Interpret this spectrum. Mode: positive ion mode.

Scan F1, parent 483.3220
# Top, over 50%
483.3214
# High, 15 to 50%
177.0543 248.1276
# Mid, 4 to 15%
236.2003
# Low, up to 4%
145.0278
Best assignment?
Ion formula probably C29H43N2O4+. Confidence 0.82. It comes off at 353 s.
Annotated peaks: 236.2003 = C15H26NO+; 248.1276 = C14H18NO3+; 483.3214 = C29H43N2O4+ precursor

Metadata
Species: Nandina domestica
MS platform: Orbitrap Fusion
Study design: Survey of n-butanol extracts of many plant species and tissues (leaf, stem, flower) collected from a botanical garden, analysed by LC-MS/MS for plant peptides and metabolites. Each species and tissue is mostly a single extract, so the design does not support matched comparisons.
Setting: botanical garden, adult live plants
Material: stem
Study: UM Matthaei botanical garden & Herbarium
